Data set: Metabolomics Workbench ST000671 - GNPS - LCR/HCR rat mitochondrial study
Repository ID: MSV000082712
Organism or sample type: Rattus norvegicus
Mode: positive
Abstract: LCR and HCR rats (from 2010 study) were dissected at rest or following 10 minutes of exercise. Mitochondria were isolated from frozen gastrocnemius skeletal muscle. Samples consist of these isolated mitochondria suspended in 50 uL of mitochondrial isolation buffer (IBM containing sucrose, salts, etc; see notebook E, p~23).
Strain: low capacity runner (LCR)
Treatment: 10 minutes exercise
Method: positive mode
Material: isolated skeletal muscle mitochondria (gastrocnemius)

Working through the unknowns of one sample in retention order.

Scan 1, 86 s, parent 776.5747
W (≤ 15 %)	89.0607 [C4H9O2+], 133.0862 [C6H13O3+], 177.1133 [C8H17O4+], 221.1360, 265.1642 [C12H25O6+], 309.1906 [C14H29O7+], 503.3107, 759.5502 [C38H79O14+ (loss of NH3)]
M (15–50 %)	591.3591 [C26H55O14+]
S (> 50 %)	776.5724 [C38H82NO14+ (precursor)]
-> C38H82NO14+; most likely C38H78O14 as [M+NH4]+. No structure assigned.
Possible structures for C38H78O14 [M+NH4]+ (probability): CCCCCCCCCCCCOCCOCCOCCOCCOCCOCCOCCOCCOCCOCCOCCOCCOCCO, p=0.21; not listed, p=0.79

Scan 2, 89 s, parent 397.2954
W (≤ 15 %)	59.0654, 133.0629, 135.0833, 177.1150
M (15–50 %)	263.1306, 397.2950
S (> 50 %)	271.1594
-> Tentative composition C23H41O5+. This ion alone may not settle the call. Much of the strong signal is not assigned to this ion.

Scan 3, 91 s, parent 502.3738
W (≤ 15 %)	121.0643 [C8H9O+], 133.0857, 165.0893, 291.2309, 359.2057 [C18H31O7+], 373.2229 [C19H33O7+], 415.2695 [C22H39O7+ (loss of C5H13N)], 429.2847 [C23H41O7+ (loss of C4H11N)]
M (15–50 %)	485.3465 [C27H49O7+ (loss of NH3)]
S (> 50 %)	502.3730 [C27H52NO7+ (precursor)]
-> C27H52NO7+; most likely C27H48O7 as [M+NH4]+. No structure assigned.
Possible structures for C27H48O7 [M+NH4]+ (probability): CCCCCCC(C)(C)c1ccc(OCCOCCOCCOCCOCCOCCO)cc1, p=0.13; CCCCCCCCCc1ccc(OCCOCCOCCOCCOCCOCCO)cc1, p=0.12; not listed, p=0.75

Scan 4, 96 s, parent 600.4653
W (≤ 15 %)	89.0609, 133.0849, 177.1116 [C8H17O4+], 327.2072, 371.2130, 583.2756, 583.4451 [C30H63O10+ (loss of NH3)], 598.5603
M (15–50 %)	415.2551 [C18H39O10+]
S (> 50 %)	600.4694 [C30H66NO10+ (precursor)]
-> [M+NH4]+ of C30H62O10; a weak lead is Polidocanol, CCCCCCCCCCCCOCCOCCOCCOCCOCCOCCOCCOCCOCCO or something close to it. Class: Organooxygen compounds. A better scan would help confirm this.
Possible structures for C30H62O10 [M+NH4]+ (probability): Polidocanol, CCCCCCCCCCCCOCCOCCOCCOCCOCCOCCOCCOCCOCCO, p=0.48; CCCCCCCCCCC(C)OCCOCCOCCOCCOCCOCCOCCOCCOCCO (in silico), p=0.03; not listed, p=0.49

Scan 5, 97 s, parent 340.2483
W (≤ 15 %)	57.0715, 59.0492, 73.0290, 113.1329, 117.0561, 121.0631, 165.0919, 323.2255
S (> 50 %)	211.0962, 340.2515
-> Tentative formulas, best first: C19H34NO4+ 0.82. Under C19H34NO4+: fragments: 211.0962 C11H15O4+, 165.0919 C10H13O2+, 113.1329 C8H17+, 73.0290 C3H5O2+, 59.0492 C3H7O+.

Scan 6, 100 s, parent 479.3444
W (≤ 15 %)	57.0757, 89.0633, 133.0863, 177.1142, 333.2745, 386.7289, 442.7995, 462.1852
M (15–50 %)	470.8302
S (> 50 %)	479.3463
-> By mass alone: 133.0863 C6H13O3+. Possible markers: 133.0863 (polyethylene glycol unit).

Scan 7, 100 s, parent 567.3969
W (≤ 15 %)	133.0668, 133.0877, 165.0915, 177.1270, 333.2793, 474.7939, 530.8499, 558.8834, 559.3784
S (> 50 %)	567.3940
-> No annotation.

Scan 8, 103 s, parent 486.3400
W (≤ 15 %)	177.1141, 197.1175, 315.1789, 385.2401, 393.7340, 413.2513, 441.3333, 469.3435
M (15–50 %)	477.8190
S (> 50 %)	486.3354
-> No confident match or formula.

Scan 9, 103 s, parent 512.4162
W (≤ 15 %)	89.0589 [C4H9O2+], 133.0849, 177.1096, 184.0698, 185.0803 [C9H13O4+], 186.0785, 495.3800, 495.4095
M (15–50 %)	327.2028 [C14H31O8+]
S (> 50 %)	512.4160 [C26H58NO8+ (precursor)]
-> C26H58NO8+; most likely C26H54O8 as [M+NH4]+. No structure assigned. A better scan would help confirm this.
Possible structures for C26H54O8 [M+NH4]+ (probability): Dodecylheptaglycol, CCCCCCCCCCCCOCCOCCOCCOCCOCCOCCOCCO, p=0.14; CCCCCCCCCCC(C)OCCOCCOCCOCCOCCOCCOCCO (in silico), p=0.06; CCCCCCCC(CCCC)OCCOCCOCCOCCOCCOCCOCCO, p=0.05; not listed, p=0.75

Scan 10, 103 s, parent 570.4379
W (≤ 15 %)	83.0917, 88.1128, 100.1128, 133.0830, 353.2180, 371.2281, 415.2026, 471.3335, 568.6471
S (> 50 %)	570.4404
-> By mass alone: 100.1128 C6H14N+, 88.1128 C5H14N+.

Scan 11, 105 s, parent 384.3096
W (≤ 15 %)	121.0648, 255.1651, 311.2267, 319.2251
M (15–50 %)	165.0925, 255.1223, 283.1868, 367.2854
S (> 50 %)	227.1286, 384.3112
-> Tentative formulas, best first: C22H42NO4+ 0.67. Under C22H42NO4+: peaks explained: 367.2854 C22H39O4+, 227.1286 C12H19O4+, 121.0648 C8H9O+.

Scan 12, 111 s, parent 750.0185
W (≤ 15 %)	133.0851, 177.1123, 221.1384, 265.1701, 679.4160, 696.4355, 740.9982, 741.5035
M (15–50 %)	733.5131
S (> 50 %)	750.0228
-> Not annotated.

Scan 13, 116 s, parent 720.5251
W (≤ 15 %)	133.0860, 177.1127, 221.1487, 289.2530 [C20H33O+], 333.2797 [C22H37O2+], 535.3120 [C26H47O11+], 591.3727 [C30H55O11+], 647.4360 [C34H63O11+ (loss of C4H11N)]
M (15–50 %)	703.4988 [C38H71O11+ (loss of NH3)]
S (> 50 %)	720.5246 [C38H74NO11+ (precursor)]
-> C38H74NO11+; most likely C38H70O11 as [M+NH4]+. No structure assigned.

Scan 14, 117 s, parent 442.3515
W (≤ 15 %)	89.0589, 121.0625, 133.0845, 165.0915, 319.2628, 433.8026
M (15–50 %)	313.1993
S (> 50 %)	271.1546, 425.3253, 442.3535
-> Precursor loses NH3 to 425.3253. By mass alone: 89.0589 C4H9O2+.

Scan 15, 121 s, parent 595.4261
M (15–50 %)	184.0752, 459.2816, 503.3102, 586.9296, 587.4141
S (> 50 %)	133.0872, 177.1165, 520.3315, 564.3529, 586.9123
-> No confident match or formula.

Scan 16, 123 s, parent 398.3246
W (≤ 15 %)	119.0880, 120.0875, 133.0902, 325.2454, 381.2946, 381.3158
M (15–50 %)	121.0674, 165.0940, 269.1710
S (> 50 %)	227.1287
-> Tentative formulas, best first: C23H44NO4+ 0.09.

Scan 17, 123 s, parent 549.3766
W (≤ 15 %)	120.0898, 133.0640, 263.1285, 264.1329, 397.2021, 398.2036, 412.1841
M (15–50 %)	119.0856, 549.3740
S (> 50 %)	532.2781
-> Ion formula C30H54NaO7+; adduct and structure open. This ion alone may not settle the call. Much of the strong signal is not assigned to this ion.

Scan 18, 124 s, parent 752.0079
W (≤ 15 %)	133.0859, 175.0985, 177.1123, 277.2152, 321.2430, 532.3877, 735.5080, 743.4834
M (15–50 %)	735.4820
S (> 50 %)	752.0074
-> Unknown.

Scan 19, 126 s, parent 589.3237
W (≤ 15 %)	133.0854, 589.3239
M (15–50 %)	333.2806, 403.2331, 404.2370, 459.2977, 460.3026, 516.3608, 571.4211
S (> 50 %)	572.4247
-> Tentative composition C35H45N2O6+. This ion alone may not settle the call.

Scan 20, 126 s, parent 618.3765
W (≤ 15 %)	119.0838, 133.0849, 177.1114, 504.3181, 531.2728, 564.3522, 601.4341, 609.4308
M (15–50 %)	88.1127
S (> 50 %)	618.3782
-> By mass alone: 88.1127 C5H14N+.

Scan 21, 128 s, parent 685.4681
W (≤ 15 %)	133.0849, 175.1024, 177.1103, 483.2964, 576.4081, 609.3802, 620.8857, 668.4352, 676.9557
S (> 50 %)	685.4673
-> Not annotated.

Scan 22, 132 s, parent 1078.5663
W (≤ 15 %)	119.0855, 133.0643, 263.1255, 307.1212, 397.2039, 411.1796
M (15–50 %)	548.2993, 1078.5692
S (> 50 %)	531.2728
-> Tentative composition C66H80NO12+. This ion alone may not settle the call. Much of the strong signal is not assigned to this ion.

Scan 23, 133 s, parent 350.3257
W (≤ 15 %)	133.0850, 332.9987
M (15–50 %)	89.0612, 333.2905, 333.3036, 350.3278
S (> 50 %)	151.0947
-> Ion formula C19H44NO4+; adduct and structure open. A better scan would help confirm this.

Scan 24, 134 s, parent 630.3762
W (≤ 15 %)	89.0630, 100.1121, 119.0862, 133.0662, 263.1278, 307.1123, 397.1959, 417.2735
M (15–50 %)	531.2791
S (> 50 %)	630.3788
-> By mass alone: 119.0862 C9H11+, 100.1121 C6H14N+.

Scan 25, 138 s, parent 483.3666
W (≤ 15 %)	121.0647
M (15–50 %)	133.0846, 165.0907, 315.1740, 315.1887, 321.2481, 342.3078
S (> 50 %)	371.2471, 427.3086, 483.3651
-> Tentative composition C28H51O6+. This ion alone may not settle the call.

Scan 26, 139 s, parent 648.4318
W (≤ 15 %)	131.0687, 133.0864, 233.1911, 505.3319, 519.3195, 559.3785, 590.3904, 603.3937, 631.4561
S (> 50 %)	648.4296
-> Tentative composition C33H62NO11+. This spectrum alone may not be enough to confirm it.

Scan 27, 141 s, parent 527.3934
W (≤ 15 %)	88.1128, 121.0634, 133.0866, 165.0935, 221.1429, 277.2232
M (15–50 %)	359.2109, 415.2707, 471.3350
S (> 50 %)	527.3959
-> By mass alone: 133.0866 C6H13O3+, 88.1128 C5H14N+. Possible markers: 133.0866 (polyethylene glycol unit).

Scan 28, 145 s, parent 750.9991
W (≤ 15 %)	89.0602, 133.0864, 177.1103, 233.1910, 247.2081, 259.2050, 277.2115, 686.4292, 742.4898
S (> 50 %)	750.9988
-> By mass alone: 133.0864 C6H13O3+, 89.0602 C4H9O2+. Possible markers: 133.0864 (polyethylene glycol unit), 89.0602 (polyethylene glycol unit).

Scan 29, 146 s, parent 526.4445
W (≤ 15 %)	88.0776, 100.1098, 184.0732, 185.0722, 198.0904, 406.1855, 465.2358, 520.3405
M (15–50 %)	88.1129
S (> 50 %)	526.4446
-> By mass alone: 88.1129 C5H14N+. Tentative formulas, best first: C31H60NO5+ 0.20.

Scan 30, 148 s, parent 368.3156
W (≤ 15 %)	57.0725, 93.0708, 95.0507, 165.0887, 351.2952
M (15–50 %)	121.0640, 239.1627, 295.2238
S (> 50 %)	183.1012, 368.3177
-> Tentative formulas, best first: C22H42NO3+ 0.65. The first would be C22H41NO3 as [M+H]+. Under C22H42NO3+: main product ions: 183.1012 C10H15O3+, 121.0640 C8H9O+.
